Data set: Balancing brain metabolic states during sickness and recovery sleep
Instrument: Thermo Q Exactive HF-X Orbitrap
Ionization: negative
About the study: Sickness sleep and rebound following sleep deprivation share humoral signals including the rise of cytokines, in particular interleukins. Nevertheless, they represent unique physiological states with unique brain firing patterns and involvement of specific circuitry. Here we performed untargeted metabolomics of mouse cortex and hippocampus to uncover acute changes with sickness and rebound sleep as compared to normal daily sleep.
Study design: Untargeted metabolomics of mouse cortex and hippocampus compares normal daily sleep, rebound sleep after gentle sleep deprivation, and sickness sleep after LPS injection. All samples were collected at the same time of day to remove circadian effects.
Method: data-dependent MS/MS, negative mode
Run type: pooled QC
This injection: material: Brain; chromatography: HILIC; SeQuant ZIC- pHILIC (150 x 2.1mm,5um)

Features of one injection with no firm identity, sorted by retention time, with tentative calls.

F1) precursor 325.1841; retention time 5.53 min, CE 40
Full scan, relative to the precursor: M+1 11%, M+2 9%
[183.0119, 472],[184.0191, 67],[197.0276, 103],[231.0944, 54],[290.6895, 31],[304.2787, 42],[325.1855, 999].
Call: Tentatively 4-dodecan-6-ylbenzenesulfonic acid, CCCCCCC(CCCCC)c1ccc(S(=O)(=O)O)cc1 or a related isomer (C18H30O3S, [M-H]-). Estimated probability 0.52.
Assigned peaks: m/z 183.0119 C8H7O3S-; m/z 184.0191 C8H8O3S-•; m/z 197.0276 C9H9O3S-; m/z 325.1855 C18H29O3S- (precursor)
Chance of each structure for C18H30O3S [M-H]-: 4-dodecan-3-ylbenzenesulfonic acid, CCCCCCCCCC(CC)c1ccc(S(=O)(=O)O)cc1 (30%); 4-dodecan-2-ylbenzenesulfonic acid, CCCCCCCCCCC(C)c1ccc(S(=O)(=O)O)cc1 (9%); 4-dodecan-6-ylbenzenesulfonic acid, CCCCCCC(CCCCC)c1ccc(S(=O)(=O)O)cc1 (3%); 4-(4,6,8-trimethylnonan-3-yl)benzenesulfonic acid, CCC(c1ccc(S(=O)(=O)O)cc1)C(C)CC(C)CC(C)C (3%); other (55%)

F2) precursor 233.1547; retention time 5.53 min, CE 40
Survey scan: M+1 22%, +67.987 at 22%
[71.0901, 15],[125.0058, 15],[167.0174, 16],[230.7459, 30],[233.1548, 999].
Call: Best ion formula, uncertain: C15H21O2-.

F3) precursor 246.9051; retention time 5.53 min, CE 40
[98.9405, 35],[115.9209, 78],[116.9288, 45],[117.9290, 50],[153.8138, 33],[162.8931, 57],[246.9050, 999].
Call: Reads as inorganic or metal-containing ion. Estimated probability 0.65.
